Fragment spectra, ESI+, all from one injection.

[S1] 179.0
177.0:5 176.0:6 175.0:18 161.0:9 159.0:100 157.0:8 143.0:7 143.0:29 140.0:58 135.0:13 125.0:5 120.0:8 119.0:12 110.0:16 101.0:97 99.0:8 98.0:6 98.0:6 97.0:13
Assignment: Composition C4H12NaO2S2+; not identified further. This ion alone may not settle the call. Elutes at 0.6 min.

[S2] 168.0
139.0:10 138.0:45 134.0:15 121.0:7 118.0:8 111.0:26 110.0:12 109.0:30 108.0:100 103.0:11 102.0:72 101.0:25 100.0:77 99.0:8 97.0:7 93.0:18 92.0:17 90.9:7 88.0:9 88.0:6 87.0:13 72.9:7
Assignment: Reads as magnesium adduct ion (MgC5H8N2OS+). (p = 0.67). Elutes at 0.7 min.

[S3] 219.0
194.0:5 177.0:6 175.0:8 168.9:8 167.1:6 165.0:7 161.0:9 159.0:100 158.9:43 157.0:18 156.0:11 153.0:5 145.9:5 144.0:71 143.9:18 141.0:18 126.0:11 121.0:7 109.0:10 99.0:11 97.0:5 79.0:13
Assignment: Likely inorganic or metal-containing ion. This scan alone may not settle the call. (p = 0.65). Elutes at 0.7 min.

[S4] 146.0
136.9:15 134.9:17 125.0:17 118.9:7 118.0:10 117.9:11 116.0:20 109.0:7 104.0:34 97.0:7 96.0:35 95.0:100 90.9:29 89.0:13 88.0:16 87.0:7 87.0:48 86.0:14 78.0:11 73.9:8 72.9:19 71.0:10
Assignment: Likely inorganic or metal-containing ion. This scan alone may not settle the call. (p = 0.74). Elutes at 0.8 min.

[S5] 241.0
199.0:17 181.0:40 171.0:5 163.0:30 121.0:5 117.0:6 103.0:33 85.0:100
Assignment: Likely inorganic or metal-containing ion. (p = 0.80). Elutes at 0.8 min.

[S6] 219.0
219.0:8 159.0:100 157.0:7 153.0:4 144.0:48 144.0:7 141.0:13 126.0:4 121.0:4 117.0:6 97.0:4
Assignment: Likely inorganic or metal-containing ion. This scan alone may not settle the call. (p = 0.73). Elutes at 1.3 min.

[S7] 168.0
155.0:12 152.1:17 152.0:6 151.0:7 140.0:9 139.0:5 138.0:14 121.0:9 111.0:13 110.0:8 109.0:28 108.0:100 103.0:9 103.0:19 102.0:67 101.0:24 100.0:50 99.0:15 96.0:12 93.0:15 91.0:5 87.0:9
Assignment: Reads as magnesium adduct ion (MgC5H8N2OS+). (p = 0.67). Elutes at 1.5 min.

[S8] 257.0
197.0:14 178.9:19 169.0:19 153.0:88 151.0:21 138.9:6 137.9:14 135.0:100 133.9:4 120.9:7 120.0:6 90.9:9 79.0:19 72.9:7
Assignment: Likely inorganic or metal-containing ion. (p = 0.80). Elutes at 1.6 min.

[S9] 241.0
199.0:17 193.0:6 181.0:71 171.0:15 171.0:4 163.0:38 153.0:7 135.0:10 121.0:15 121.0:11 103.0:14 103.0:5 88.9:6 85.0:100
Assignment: Likely inorganic or metal-containing ion. (p = 0.80). Elutes at 1.6 min.

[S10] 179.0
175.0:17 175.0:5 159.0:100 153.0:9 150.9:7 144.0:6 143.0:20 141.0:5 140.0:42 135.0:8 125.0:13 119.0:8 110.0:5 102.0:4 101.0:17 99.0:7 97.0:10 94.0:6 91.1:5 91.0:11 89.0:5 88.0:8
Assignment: Best ion formula, uncertain: C4H12NaO2S2+. This scan alone may not settle the call. Elutes at 1.9 min.

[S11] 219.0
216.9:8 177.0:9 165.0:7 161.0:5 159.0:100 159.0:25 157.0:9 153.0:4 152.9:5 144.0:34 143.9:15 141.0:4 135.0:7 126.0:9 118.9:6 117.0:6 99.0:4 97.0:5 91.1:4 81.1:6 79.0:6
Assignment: Likely inorganic or metal-containing ion. This scan alone may not settle the call. (p = 0.65). Elutes at 2.3 min.

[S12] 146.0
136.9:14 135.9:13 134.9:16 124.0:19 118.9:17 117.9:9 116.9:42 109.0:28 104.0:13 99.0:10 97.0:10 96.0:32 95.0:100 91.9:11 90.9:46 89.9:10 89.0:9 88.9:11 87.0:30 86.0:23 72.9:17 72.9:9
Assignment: Likely inorganic or metal-containing ion. This scan alone may not settle the call. (p = 0.78). Elutes at 2.3 min.

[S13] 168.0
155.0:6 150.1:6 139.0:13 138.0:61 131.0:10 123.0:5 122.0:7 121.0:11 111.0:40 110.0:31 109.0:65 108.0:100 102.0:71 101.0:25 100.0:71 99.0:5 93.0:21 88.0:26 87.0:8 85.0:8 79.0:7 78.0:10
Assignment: Reads as magnesium adduct ion (MgC5H8N2OS+). (p = 0.67). Elutes at 2.4 min.

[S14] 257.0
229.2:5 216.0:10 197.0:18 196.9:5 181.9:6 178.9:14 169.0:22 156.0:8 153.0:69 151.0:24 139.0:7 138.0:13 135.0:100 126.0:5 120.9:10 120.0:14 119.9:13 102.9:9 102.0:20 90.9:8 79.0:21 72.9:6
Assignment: Likely inorganic or metal-containing ion. (p = 0.80). Elutes at 2.4 min.

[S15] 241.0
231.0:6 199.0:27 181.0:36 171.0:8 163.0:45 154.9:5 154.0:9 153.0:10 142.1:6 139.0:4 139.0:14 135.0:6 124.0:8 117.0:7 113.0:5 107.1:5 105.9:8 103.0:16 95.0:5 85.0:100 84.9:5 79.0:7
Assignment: Likely inorganic or metal-containing ion. (p = 0.80). Elutes at 2.6 min.

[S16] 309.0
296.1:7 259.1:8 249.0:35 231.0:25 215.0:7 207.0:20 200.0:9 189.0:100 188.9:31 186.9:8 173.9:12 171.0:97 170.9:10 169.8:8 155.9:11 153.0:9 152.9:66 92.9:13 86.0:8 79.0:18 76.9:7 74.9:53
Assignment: Likely inorganic or metal-containing ion. (p = 0.80). Elutes at 2.6 min.

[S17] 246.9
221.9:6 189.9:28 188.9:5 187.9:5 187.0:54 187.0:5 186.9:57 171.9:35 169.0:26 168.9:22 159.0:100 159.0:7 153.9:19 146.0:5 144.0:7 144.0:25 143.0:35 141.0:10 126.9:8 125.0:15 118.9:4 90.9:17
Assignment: Likely inorganic or metal-containing ion. This scan alone may not settle the call. (p = 0.71). Elutes at 2.8 min.

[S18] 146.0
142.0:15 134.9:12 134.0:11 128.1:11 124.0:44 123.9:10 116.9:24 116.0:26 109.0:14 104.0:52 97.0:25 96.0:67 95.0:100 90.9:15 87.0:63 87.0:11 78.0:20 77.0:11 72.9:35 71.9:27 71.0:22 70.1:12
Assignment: Likely inorganic or metal-containing ion. This scan alone may not settle the call. (p = 0.70). Elutes at 2.9 min.

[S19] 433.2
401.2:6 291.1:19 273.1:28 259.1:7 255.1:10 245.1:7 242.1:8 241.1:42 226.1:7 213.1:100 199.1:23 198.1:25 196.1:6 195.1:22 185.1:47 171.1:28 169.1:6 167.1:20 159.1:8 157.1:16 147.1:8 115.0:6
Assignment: Best ion formula, uncertain: C23H29O8+. (p = 0.59). Elutes at 3.3 min.

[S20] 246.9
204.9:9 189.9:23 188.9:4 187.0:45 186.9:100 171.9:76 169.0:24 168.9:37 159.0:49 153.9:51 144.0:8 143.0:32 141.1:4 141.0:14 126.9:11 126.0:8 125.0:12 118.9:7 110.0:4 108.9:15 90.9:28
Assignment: Likely inorganic or metal-containing ion. This scan alone may not settle the call. (p = 0.70). Elutes at 3.3 min.

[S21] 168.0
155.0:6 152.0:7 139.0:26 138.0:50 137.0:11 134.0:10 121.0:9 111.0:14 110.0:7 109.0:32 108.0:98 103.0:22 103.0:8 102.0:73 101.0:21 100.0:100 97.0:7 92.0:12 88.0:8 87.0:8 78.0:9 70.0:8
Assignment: Reads as magnesium adduct ion (MgC5H8N2OS+). (p = 0.67). Elutes at 3.4 min.

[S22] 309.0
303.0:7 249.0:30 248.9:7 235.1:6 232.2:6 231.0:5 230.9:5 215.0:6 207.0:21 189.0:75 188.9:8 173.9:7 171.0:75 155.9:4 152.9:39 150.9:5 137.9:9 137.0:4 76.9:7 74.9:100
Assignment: Likely inorganic or metal-containing ion. (p = 0.80). Elutes at 3.6 min.

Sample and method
Instrument: Maxis II HD Bruker q-TOF
Study design: A library of pure natural product standards isolated from various species was analyzed by untargeted LC-MS/MS in positive ion mode to build spectral libraries. of 96-well plates were pooled by column, and blank runs are included.
Run details: run type: standard
Title: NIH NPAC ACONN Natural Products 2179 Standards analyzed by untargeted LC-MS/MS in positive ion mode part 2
Keywords: Standards, Natural Products, NIH, Spectral libraries, Pure compounds
Repository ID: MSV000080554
